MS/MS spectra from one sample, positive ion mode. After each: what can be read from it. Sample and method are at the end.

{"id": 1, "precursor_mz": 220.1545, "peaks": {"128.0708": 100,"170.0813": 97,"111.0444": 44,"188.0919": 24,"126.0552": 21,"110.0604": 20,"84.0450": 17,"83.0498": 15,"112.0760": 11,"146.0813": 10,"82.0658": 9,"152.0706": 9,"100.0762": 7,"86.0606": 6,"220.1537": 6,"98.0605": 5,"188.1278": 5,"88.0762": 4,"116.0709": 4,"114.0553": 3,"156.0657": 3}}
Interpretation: Ion C10H22NO4+, likely [M+H]+ of C10H21NO4; structure open. Much of the strong signal is not assigned to this ion. Retention time: 72 s.

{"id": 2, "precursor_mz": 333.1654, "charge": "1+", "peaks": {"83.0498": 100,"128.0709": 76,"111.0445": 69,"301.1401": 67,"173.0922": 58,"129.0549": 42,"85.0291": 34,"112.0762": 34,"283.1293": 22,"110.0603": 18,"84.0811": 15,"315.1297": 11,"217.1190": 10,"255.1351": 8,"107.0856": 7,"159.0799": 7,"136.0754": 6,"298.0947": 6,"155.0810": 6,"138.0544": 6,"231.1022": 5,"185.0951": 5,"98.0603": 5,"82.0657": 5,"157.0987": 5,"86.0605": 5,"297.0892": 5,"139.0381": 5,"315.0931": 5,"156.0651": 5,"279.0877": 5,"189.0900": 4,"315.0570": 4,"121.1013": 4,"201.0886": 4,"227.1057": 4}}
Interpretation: Ion C14H25N2O7+, likely [M+H]+ of C14H24N2O7; structure open. Retention time: 78 s.
Peaks: 301.1401 C13H21N2O6+ (CH4O lost); 283.1293 C13H19N2O5+ (CH6O2 lost); 255.1351 C12H19N2O4+ (C2H6O3 lost); 217.1190 C9H17N2O4+ (C5H8O3 lost); 201.0886 C8H13N2O4+ (C6H12O3 lost); 173.0922 C7H13N2O3+ (C7H12O4 lost); 157.0987 C7H13N2O2+ (C7H12O5 lost); 136.0754 C8H10NO+ (C6H15NO6 lost); 129.0549 C6H9O3+; 128.0709 C6H10NO2+; 121.1013 C9H13+; 112.0762 C6H10NO+; 111.0445 C6H7O2+; 110.0603 C6H8NO+; 107.0856 C8H11+; 98.0603 C5H8NO+; 86.0605 C4H8NO+; 85.0291 C4H5O2+; 84.0811 C5H10N+; 83.0498 C5H7O+; 82.0657 C5H8N+

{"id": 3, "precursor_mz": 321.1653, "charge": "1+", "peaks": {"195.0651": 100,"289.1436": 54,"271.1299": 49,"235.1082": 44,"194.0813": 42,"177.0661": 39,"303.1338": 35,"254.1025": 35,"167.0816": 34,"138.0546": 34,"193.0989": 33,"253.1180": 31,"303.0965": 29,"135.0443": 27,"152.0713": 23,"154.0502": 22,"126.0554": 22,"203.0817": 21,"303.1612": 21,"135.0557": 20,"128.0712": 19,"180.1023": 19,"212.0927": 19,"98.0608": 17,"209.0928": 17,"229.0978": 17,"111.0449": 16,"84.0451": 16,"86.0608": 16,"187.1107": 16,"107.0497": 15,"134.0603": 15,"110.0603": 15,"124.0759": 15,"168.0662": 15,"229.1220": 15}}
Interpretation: Ion C13H25N2O7+, likely [M+H]+ of C13H24N2O7; structure open. Retention time: 82 s.
Peaks: 303.1338 C13H21NO7+•; 271.1299 C12H19N2O5+ (CH6O2 lost); 254.1025 C12H16NO5+ (CH9NO2 lost); 235.1082 C12H15N2O3+ (CH10O4 lost); 212.0927 C10H14NO4+ (C3H11NO3 lost); 209.0928 C10H13N2O3+ (C3H12O4 lost); 203.0817 C11H11N2O2+ (C2H14O5 lost); 195.0651 C10H11O4+ (C3H14N2O3 lost); 194.0813 C10H12NO3+ (C3H13NO4 lost); 193.0989 C10H13N2O2+ (C3H12O5 lost); 180.1023 C10H14NO2+ (C3H11NO5 lost); 168.0662 C8H10NO3+ (C5H15NO4 lost); 167.0816 C8H11N2O2+ (C5H14O5 lost); 154.0502 C7H8NO3+ (C6H17NO4 lost); 152.0713 C8H10NO2+ (C5H15NO5 lost); 138.0546 C7H8NO2+ (C6H17NO5 lost); 135.0557 C7H7N2O+ (C6H18O6 lost); 135.0443 C8H7O2+ (C5H18N2O5 lost); 134.0603 C8H8NO+ (C5H17NO6 lost); 128.0712 C6H10NO2+ (C7H15NO5 lost); 126.0554 C6H8NO2+ (C7H17NO5 lost); 124.0759 C7H10NO+ (C6H15NO6 lost); 111.0449 C6H7O2+; 110.0603 C6H8NO+; 107.0497 C7H7O+; 98.0608 C5H8NO+; 86.0608 C4H8NO+; 84.0451 C4H6NO+

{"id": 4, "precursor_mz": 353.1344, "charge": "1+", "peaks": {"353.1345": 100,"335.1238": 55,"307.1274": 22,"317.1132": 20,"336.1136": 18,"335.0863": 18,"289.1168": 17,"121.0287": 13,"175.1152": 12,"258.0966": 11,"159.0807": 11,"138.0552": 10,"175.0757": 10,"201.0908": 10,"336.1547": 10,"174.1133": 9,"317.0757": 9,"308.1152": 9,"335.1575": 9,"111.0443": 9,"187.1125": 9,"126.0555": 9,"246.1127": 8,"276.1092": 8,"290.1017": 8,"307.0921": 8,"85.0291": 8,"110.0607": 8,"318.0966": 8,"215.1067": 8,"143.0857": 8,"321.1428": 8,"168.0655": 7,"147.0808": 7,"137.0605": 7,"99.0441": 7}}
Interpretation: Tentative composition C16H21N2O7+. A better scan would help confirm this. Retention time: 83 s.
Peaks: 353.1345 C16H21N2O7+ precursor; 335.1238 C16H19N2O6+ (H2O lost); 317.1132 C16H17N2O5+ (2 H2O lost); 308.1152 C15H18NO6+ (CH3NO lost); 289.1168 C12H19NO7+•; 276.1092 C11H18NO7+ (C5H3N lost); 246.1127 C14H16NO3+ (C2H5NO4 lost); 215.1067 C14H15O2+ (C2H6N2O5 lost); 187.1125 C13H15O+ (C3H6N2O6 lost); 175.0757 C11H11O2+ (C5H10N2O5 lost); 174.1133 C8H16NO3+ (C8H5NO4 lost); 168.0655 C8H10NO3+ (C8H11NO4 lost); 159.0807 C11H11O+ (C5H10N2O6 lost); 147.0808 C10H11O+; 143.0857 C11H11+; 138.0552 C7H8NO2+; 137.0605 C8H9O2+; 126.0555 C6H8NO2+; 121.0287 C7H5O2+; 111.0443 C6H7O2+; 110.0607 C6H8NO+; 99.0441 C5H7O2+; 85.0291 C4H5O2+

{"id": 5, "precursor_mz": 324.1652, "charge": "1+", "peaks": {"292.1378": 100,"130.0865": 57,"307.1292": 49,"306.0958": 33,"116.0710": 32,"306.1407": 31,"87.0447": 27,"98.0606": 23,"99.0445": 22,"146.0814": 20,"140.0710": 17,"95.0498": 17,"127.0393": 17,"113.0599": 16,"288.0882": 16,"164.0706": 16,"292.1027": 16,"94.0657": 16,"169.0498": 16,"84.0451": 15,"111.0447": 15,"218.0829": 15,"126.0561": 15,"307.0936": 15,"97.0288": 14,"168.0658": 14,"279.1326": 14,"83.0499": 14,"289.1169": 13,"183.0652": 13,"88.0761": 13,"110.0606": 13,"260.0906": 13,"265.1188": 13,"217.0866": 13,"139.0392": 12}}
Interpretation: Tentative composition C13H26NO8+. Retention time: 85 s.
Peaks: 260.0906 C11H16O7+•; 169.0498 C8H9O4+ (C5H17NO4 lost); 168.0658 C8H10NO3+ (C5H16O5 lost); 164.0706 C9H10NO2+ (C4H16O6 lost); 146.0814 C6H12NO3+ (C7H14O5 lost); 140.0710 C7H10NO2+ (C6H16O6 lost); 139.0392 C7H7O3+ (C6H19NO5 lost); 130.0865 C6H12NO2+ (C7H14O6 lost); 127.0393 C6H7O3+ (C7H19NO5 lost); 126.0561 C6H8NO2+ (C7H18O6 lost); 116.0710 C5H10NO2+; 113.0599 C6H9O2+; 111.0447 C6H7O2+; 110.0606 C6H8NO+; 99.0445 C5H7O2+; 98.0606 C5H8NO+; 97.0288 C5H5O2+; 95.0498 C6H7O+; 94.0657 C6H8N+; 88.0761 C4H10NO+; 87.0447 C4H7O2+; 84.0451 C4H6NO+; 83.0499 C5H7O+

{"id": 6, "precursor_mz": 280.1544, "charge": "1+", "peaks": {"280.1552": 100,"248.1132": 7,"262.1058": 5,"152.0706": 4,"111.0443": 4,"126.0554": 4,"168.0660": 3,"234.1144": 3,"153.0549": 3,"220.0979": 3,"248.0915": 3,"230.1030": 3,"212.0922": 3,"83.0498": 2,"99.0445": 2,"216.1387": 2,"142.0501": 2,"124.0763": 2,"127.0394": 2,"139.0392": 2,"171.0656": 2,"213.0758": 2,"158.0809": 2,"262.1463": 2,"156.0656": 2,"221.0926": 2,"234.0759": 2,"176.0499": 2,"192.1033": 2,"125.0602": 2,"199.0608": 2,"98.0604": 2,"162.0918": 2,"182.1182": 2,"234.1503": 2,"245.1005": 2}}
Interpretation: Composition C15H22NO4+; not identified further. A better scan would help confirm this. Retention time: 85 s.
Peaks: 280.1552 C15H22NO4+ precursor; 234.1503 C14H20NO2+ (CH2O2 lost); 234.1144 C13H16NO3+ (C2H6O lost); 220.0979 C12H14NO3+ (C3H8O lost); 216.1387 C14H18NO+ (CH2O2 + H2O lost); 212.0922 C10H14NO4+ (C5H8 lost); 192.1033 C11H14NO2+ (C4H8O2 lost); 182.1182 C10H16NO2+ (C5H6O2 lost); 171.0656 C8H11O4+ (C7H11N lost); 168.0660 C8H10NO3+ (C7H12O lost); 162.0918 C10H12NO+ (C5H10O3 lost); 158.0809 C7H12NO3+ (C8H10O lost); 156.0656 C7H10NO3+ (C8H12O lost); 153.0549 C8H9O3+ (C7H13NO lost); 152.0706 C8H10NO2+ (C7H12O2 lost); 142.0501 C6H8NO3+ (C9H14O lost); 139.0392 C7H7O3+ (C8H15NO lost); 127.0394 C6H7O3+ (C9H15NO lost); 126.0554 C6H8NO2+ (C9H14O2 lost); 125.0602 C7H9O2+ (C8H13NO2 lost); 124.0763 C7H10NO+ (C8H12O3 lost); 111.0443 C6H7O2+ (C9H15NO2 lost); 99.0445 C5H7O2+ (C10H15NO2 lost); 98.0604 C5H8NO+ (C10H14O3 lost); 83.0498 C5H7O+ (C10H15NO3 lost)

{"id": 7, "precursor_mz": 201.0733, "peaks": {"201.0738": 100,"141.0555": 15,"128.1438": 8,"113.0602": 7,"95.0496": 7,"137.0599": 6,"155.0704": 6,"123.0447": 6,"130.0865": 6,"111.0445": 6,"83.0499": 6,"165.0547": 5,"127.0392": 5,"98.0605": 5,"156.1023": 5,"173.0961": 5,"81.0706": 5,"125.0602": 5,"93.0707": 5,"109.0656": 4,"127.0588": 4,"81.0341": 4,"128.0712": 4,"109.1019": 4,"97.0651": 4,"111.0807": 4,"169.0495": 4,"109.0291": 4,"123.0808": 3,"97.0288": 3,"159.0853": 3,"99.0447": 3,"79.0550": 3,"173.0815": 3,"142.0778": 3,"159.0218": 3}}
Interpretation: Tentative composition C7H14NaO5+. Retention time: 86 s.
Peaks: 201.0738 C7H14NaO5+ precursor; 141.0555 C7H9O3+ (H5NaO2 lost); 127.0392 C6H7O3+ (CH7NaO2 lost); 125.0602 C7H9O2+ (H5NaO3 lost); 123.0447 C7H7O2+ (H7NaO3 lost); 113.0602 C6H9O2+ (CH5NaO3 lost); 111.0445 C6H7O2+ (CH7NaO3 lost); 109.0656 C7H9O+ (H5NaO4 lost); 109.0291 C6H5O2+ (CH9NaO3 lost); 99.0447 C5H7O2+ (C2H7NaO3 lost); 97.0651 C6H9O+ (CH5NaO4 lost); 97.0288 C5H5O2+ (C2H9NaO3 lost); 95.0496 C6H7O+ (CH7NaO4 lost); 93.0707 C7H9+ (H5NaO5 lost); 83.0499 C5H7O+ (C2H7NaO4 lost); 81.0706 C6H9+ (CH5NaO5 lost); 81.0341 C5H5O+ (C2H9NaO4 lost); 79.0550 C6H7+ (CH7NaO5 lost)

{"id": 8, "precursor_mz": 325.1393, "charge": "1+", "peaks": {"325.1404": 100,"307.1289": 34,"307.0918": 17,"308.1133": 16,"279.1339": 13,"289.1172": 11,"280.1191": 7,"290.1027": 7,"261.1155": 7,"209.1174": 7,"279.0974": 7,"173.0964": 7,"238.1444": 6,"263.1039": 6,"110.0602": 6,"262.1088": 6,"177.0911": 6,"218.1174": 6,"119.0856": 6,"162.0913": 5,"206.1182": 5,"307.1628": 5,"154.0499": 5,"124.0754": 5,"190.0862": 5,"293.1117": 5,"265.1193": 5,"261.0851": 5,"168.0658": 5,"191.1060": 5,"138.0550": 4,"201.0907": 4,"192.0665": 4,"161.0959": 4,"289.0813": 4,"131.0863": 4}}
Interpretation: Ion C15H21N2O6+, likely [M+H]+ of C15H20N2O6; structure open. Retention time: 87 s.
Peaks: 325.1404 C15H21N2O6+ precursor; 308.1133 C15H18NO6+ (NH3 lost); 307.1289 C15H19N2O5+ (H2O lost); 290.1027 C15H16NO5+ (H2O + NH3 lost); 280.1191 C14H18NO5+ (CH3NO lost); 279.1339 C14H19N2O4+ (CH2O2 lost); 279.0974 C13H15N2O5+ (C2H6O lost); 265.1193 C13H17N2O4+ (C2H4O2 lost); 263.1039 C13H15N2O4+ (C2H6O2 lost); 262.1088 C14H16NO4+ (CH5NO2 lost); 238.1444 C13H20NO3+ (C2HNO3 lost); 209.1174 C12H17O3+ (C3H4N2O3 lost); 206.1182 C12H16NO2+ (C3H5NO4 lost); 192.0665 C10H10NO3+ (C5H11NO3 lost); 190.0862 C11H12NO2+ (C4H9NO4 lost); 177.0911 C11H13O2+ (C4H8N2O4 lost); 173.0964 C12H13O+ (C3H8N2O5 lost); 168.0658 C8H10NO3+ (C7H11NO3 lost); 162.0913 C10H12NO+ (C5H9NO5 lost); 161.0959 C11H13O+ (C4H8N2O5 lost); 154.0499 C7H8NO3+ (C8H13NO3 lost); 138.0550 C7H8NO2+ (C8H13NO4 lost); 131.0863 C10H11+ (C5H10N2O6 lost); 124.0754 C7H10NO+; 119.0856 C9H11+; 110.0602 C6H8NO+

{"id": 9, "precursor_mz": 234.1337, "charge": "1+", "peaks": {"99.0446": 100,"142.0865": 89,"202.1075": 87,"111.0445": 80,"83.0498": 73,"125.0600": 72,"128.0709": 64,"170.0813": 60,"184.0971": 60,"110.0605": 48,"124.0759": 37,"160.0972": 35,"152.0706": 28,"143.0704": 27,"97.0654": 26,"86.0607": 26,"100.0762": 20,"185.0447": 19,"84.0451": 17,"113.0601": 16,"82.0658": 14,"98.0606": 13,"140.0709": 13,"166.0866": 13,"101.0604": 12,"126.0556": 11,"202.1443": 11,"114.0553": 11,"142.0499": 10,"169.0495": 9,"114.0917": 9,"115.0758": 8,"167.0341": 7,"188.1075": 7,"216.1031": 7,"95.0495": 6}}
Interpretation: Tentatively N-(4-hydroxy-2,5-dimethoxy-6-methyloxan-3-yl)acetamide, COC1OC(C)C(OC)C(O)C1NC(C)=O or a related isomer (C10H19NO5, [M+H]+). Likely class: Organooxygen compounds. Retention time: 87 s.
Peaks: 202.1075 C9H16NO4+ (CH4O lost); 184.0971 C9H14NO3+ (CH6O2 lost); 170.0813 C8H12NO3+ (C2H8O2 lost); 166.0866 C9H12NO2+ (CH8O3 lost); 160.0972 C7H14NO3+ (C3H6O2 lost); 152.0706 C8H10NO2+ (C2H10O3 lost); 143.0704 C7H11O3+ (C3H9NO2 lost); 142.0865 C7H12NO2+ (C3H8O3 lost); 140.0709 C7H10NO2+ (C3H10O3 lost); 128.0709 C6H10NO2+ (C4H10O3 lost); 126.0556 C6H8NO2+ (C4H12O3 lost); 125.0600 C7H9O2+ (C3H11NO3 lost); 124.0759 C7H10NO+ (C3H10O4 lost); 115.0758 C6H11O2+ (C4H9NO3 lost); 114.0917 C6H12NO+ (C4H8O4 lost); 114.0553 C5H8NO2+ (C5H12O3 lost); 113.0601 C6H9O2+ (C4H11NO3 lost); 111.0445 C6H7O2+ (C4H13NO3 lost); 110.0605 C6H8NO+ (C4H12O4 lost); 101.0604 C5H9O2+ (C5H11NO3 lost); 100.0762 C5H10NO+ (C5H10O4 lost); 99.0446 C5H7O2+ (C5H13NO3 lost); 98.0606 C5H8NO+ (C5H12O4 lost); 97.0654 C6H9O+ (C4H11NO4 lost); 95.0495 C6H7O+ (C4H13NO4 lost); 86.0607 C4H8NO+ (C6H12O4 lost); 84.0451 C4H6NO+ (C6H14O4 lost); 83.0498 C5H7O+ (C5H13NO4 lost); 82.0658 C5H8N+ (C5H12O5 lost)

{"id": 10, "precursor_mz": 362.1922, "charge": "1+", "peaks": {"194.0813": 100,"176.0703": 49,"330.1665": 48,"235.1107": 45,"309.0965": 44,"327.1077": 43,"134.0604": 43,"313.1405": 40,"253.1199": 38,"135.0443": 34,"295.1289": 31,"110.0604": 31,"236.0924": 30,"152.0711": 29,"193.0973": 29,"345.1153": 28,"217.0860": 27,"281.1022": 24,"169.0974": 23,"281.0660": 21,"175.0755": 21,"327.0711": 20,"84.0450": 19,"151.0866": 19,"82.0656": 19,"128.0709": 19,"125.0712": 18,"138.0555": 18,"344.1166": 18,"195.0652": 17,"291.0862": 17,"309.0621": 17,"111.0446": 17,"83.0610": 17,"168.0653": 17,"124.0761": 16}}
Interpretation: Losses from the precursor: CH4O to 330.1665. Small ions: 152.0711 C8H10NO2+, 138.0555 C7H8NO2+, 124.0761 C7H10NO+, 111.0446 C6H7O2+, 110.0604 C6H8NO+, 84.0450 C4H6NO+, 83.0610 C4H7N2+, 82.0656 C5H8N+. Commonly read as 84.0450 (glutamate or glutamine fragment), though other structures fit. Retention time: 88 s.

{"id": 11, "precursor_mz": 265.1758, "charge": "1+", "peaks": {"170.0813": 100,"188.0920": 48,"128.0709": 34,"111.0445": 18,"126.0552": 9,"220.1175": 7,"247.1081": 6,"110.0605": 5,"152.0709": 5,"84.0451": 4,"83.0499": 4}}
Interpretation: Ion C11H25N2O5+, likely [M+NH4]+ of C11H21NO5; structure open. Retention time: 89 s.
Peaks: 188.0920 C8H14NO4+ (C3H11NO lost); 170.0813 C8H12NO3+ (C3H13NO2 lost); 152.0709 C8H10NO2+ (C3H15NO3 lost); 128.0709 C6H10NO2+ (C5H15NO3 lost); 126.0552 C6H8NO2+ (C5H17NO3 lost); 111.0445 C6H7O2+ (C5H18N2O3 lost); 110.0605 C6H8NO+ (C5H17NO4 lost); 84.0451 C4H6NO+ (C7H19NO4 lost); 83.0499 C5H7O+ (C6H18N2O4 lost)

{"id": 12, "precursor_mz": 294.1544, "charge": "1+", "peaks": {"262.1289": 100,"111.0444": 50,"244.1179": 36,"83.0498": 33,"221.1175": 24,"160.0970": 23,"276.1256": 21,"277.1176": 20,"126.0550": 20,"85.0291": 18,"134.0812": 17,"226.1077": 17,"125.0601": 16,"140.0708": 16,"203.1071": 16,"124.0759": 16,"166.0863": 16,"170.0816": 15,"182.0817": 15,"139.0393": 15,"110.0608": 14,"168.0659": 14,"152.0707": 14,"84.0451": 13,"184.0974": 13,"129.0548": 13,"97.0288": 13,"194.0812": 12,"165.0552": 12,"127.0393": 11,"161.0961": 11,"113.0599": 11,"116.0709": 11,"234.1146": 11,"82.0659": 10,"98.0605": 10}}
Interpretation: Ion C12H24NO7+, likely [M+H]+ of C12H23NO7; structure open. Retention time: 89 s.
Peaks: 262.1289 C11H20NO6+ (CH4O lost); 244.1179 C11H18NO5+ (CH6O2 lost); 226.1077 C11H16NO4+ (CH8O3 lost); 194.0812 C10H12NO3+ (C2H12O4 lost); 184.0974 C9H14NO3+ (C3H10O4 lost); 182.0817 C9H12NO3+ (C3H12O4 lost); 166.0863 C9H12NO2+ (C3H12O5 lost); 165.0552 C9H9O3+ (C3H15NO4 lost); 161.0961 C11H13O+ (CH11NO6 lost); 160.0970 C7H14NO3+ (C5H10O4 lost); 152.0707 C8H10NO2+ (C4H14O5 lost); 140.0708 C7H10NO2+ (C5H14O5 lost); 139.0393 C7H7O3+ (C5H17NO4 lost); 134.0812 C5H12NO3+ (C7H12O4 lost); 129.0548 C6H9O3+ (C6H15NO4 lost); 127.0393 C6H7O3+ (C6H17NO4 lost); 126.0550 C6H8NO2+ (C6H16O5 lost); 125.0601 C7H9O2+ (C5H15NO5 lost); 124.0759 C7H10NO+ (C5H14O6 lost); 116.0709 C5H10NO2+ (C7H14O5 lost); 113.0599 C6H9O2+ (C6H15NO5 lost); 111.0444 C6H7O2+ (C6H17NO5 lost); 110.0608 C6H8NO+ (C6H16O6 lost); 98.0605 C5H8NO+ (C7H16O6 lost); 97.0288 C5H5O2+ (C7H19NO5 lost); 85.0291 C4H5O2+; 84.0451 C4H6NO+; 83.0498 C5H7O+; 82.0659 C5H8N+

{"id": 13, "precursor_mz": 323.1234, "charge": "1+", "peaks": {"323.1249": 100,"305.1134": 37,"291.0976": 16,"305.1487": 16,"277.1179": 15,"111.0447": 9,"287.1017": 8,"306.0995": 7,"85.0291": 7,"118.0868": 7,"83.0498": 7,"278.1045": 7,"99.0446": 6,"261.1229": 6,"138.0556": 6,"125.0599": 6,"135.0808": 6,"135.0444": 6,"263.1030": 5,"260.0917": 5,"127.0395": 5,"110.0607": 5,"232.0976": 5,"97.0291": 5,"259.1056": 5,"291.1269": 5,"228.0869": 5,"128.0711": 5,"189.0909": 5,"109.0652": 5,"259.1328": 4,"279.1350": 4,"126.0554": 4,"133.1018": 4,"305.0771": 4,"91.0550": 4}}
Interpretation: Tentative composition C15H19N2O6+. Retention time: 89 s.
Peaks: 323.1249 C15H19N2O6+ precursor; 306.0995 C15H16NO6+ (NH3 lost); 305.1134 C15H17N2O5+ (H2O lost); 291.0976 C14H15N2O5+ (CH4O lost); 279.1350 C14H19N2O4+ (CO2 lost); 278.1045 C14H16NO5+ (CH3NO lost); 263.1030 C13H15N2O4+ (C2H4O2 lost); 260.0917 C14H14NO4+ (CH5NO2 lost); 259.1056 C11H17NO6+•; 232.0976 C13H14NO3+ (C2H5NO3 lost); 228.0869 C10H14NO5+ (C5H5NO lost); 189.0909 C12H13O2+ (C3H6N2O4 lost); 138.0556 C7H8NO2+ (C8H11NO4 lost); 135.0808 C9H11O+ (C6H8N2O5 lost); 135.0444 C8H7O2+ (C7H12N2O4 lost); 133.1018 C10H13+ (C5H6N2O6 lost); 128.0711 C6H10NO2+ (C9H9NO4 lost); 127.0395 C6H7O3+ (C9H12N2O3 lost); 126.0554 C6H8NO2+ (C9H11NO4 lost); 125.0599 C7H9O2+ (C8H10N2O4 lost); 118.0868 C5H12NO2+; 111.0447 C6H7O2+; 110.0607 C6H8NO+; 109.0652 C7H9O+; 99.0446 C5H7O2+; 97.0291 C5H5O2+; 91.0550 C7H7+; 85.0291 C4H5O2+; 83.0498 C5H7O+

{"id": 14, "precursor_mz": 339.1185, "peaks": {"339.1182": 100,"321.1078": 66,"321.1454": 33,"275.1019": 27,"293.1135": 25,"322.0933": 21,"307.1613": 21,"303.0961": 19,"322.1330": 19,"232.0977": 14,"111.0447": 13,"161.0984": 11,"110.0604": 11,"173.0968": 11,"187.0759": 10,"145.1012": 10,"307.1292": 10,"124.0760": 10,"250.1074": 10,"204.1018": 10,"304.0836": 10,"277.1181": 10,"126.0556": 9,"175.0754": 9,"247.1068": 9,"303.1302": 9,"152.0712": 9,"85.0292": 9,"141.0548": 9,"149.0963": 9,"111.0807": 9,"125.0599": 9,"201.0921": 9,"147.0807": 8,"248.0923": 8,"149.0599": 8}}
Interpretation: Composition C15H19N2O7+; not identified further. Retention time: 89 s.
Peaks: 339.1182 C15H19N2O7+ precursor; 322.0933 C15H16NO7+ (NH3 lost); 304.0836 C15H14NO6+ (H2O + NH3 lost); 293.1135 C14H17N2O5+ (CH2O2 lost); 275.1019 C11H17NO7+•; 250.1074 C13H16NO4+ (C2H3NO3 lost); 248.0923 C13H14NO4+ (C2H5NO3 lost); 232.0977 C13H14NO3+ (C2H5NO4 lost); 204.1018 C12H14NO2+ (C3H5NO5 lost); 201.0921 C13H13O2+ (C2H6N2O5 lost); 187.0759 C12H11O2+ (C3H8N2O5 lost); 175.0754 C11H11O2+ (C4H8N2O5 lost); 173.0968 C12H13O+ (C3H6N2O6 lost); 152.0712 C8H10NO2+ (C7H9NO5 lost); 149.0963 C10H13O+ (C5H6N2O6 lost); 149.0599 C9H9O2+ (C6H10N2O5 lost); 147.0807 C10H11O+ (C5H8N2O6 lost); 145.1012 C11H13+ (C4H6N2O7 lost); 141.0548 C7H9O3+ (C8H10N2O4 lost); 126.0556 C6H8NO2+; 125.0599 C7H9O2+; 124.0760 C7H10NO+; 111.0807 C7H11O+; 111.0447 C6H7O2+; 110.0604 C6H8NO+; 85.0292 C4H5O2+

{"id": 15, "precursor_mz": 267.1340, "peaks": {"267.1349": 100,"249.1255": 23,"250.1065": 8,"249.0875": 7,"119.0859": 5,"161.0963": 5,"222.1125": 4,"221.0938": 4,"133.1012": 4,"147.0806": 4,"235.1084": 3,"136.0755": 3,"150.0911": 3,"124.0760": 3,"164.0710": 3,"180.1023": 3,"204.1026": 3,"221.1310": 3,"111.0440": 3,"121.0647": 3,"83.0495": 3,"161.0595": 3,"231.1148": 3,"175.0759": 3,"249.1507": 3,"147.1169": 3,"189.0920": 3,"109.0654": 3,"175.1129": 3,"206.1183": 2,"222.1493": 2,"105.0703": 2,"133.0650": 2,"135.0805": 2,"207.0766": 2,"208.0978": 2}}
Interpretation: Ion C13H19N2O4+, likely [M+H]+ of C13H18N2O4; structure open. Retention time: 90 s.
Peaks: 267.1349 C13H19N2O4+ precursor; 249.1255 C13H17N2O3+ (H2O lost); 235.1084 C12H15N2O3+ (CH4O lost); 222.1125 C12H16NO3+ (CH3NO lost); 221.0938 C11H13N2O3+ (C2H6O lost); 208.0978 C11H14NO3+ (C2H5NO lost); 207.0766 C10H11N2O3+ (C3H8O lost); 206.1183 C12H16NO2+ (CH3NO2 lost); 204.1026 C12H14NO2+ (CH5NO2 lost); 189.0920 C12H13O2+ (CH6N2O2 lost); 180.1023 C10H14NO2+ (C3H5NO2 lost); 175.1129 C12H15O+ (CH4N2O3 lost); 175.0759 C11H11O2+ (C2H8N2O2 lost); 164.0710 C9H10NO2+ (C4H9NO2 lost); 161.0963 C11H13O+ (C2H6N2O3 lost); 161.0595 C10H9O2+ (C3H10N2O2 lost); 150.0911 C9H12NO+ (C4H7NO3 lost); 147.1169 C11H15+ (C2H4N2O4 lost); 147.0806 C10H11O+ (C3H8N2O3 lost); 136.0755 C8H10NO+ (C5H9NO3 lost); 135.0805 C9H11O+ (C4H8N2O3 lost); 133.1012 C10H13+ (C3H6N2O4 lost); 133.0650 C9H9O+ (C4H10N2O3 lost); 124.0760 C7H10NO+ (C6H9NO3 lost); 121.0647 C8H9O+ (C5H10N2O3 lost); 119.0859 C9H11+ (C4H8N2O4 lost); 111.0440 C6H7O2+ (C7H12N2O2 lost); 109.0654 C7H9O+ (C6H10N2O3 lost); 105.0703 C8H9+ (C5H10N2O4 lost); 83.0495 C5H7O+ (C8H12N2O3 lost)

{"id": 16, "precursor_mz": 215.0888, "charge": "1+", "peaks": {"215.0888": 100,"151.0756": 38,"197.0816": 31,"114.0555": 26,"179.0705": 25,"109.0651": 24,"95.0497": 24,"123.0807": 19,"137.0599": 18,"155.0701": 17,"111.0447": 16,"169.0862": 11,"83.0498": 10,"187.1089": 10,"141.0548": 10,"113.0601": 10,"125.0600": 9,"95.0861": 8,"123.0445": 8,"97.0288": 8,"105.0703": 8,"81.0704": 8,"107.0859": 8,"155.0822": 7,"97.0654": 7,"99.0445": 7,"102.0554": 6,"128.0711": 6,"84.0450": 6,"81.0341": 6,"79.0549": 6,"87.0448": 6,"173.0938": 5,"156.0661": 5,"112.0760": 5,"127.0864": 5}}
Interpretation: Ion C8H16NaO5+, likely [M+Na]+ of C8H16O5; structure open. A better scan would help confirm this. Retention time: 93 s.
Peaks: 215.0888 C8H16NaO5+ precursor; 155.0701 C8H11O3+ (H5NaO2 lost); 141.0548 C7H9O3+ (CH7NaO2 lost); 137.0599 C8H9O2+ (H7NaO3 lost); 125.0600 C7H9O2+ (CH7NaO3 lost); 123.0807 C8H11O+ (H5NaO4 lost); 123.0445 C7H7O2+ (CH9NaO3 lost); 113.0601 C6H9O2+ (C2H7NaO3 lost); 111.0447 C6H7O2+ (C2H9NaO3 lost); 109.0651 C7H9O+ (CH7NaO4 lost); 107.0859 C8H11+ (H5NaO5 lost); 105.0703 C8H9+ (H7NaO5 lost); 99.0445 C5H7O2+ (C3H9NaO3 lost); 97.0654 C6H9O+ (C2H7NaO4 lost); 97.0288 C5H5O2+ (C3H11NaO3 lost); 95.0861 C7H11+ (CH5NaO5 lost); 95.0497 C6H7O+ (C2H9NaO4 lost); 87.0448 C4H7O2+ (C4H9NaO3 lost); 83.0498 C5H7O+ (C3H9NaO4 lost); 81.0704 C6H9+ (C2H7NaO5 lost); 81.0341 C5H5O+ (C3H11NaO4 lost); 79.0549 C6H7+ (C2H9NaO5 lost)

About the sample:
Source given for the study: environmental samples
Instrument: Q Exactive
Preparation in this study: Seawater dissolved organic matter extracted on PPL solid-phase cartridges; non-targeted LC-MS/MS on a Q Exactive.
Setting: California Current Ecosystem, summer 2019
Extract: PPL solid-phase extraction
Material: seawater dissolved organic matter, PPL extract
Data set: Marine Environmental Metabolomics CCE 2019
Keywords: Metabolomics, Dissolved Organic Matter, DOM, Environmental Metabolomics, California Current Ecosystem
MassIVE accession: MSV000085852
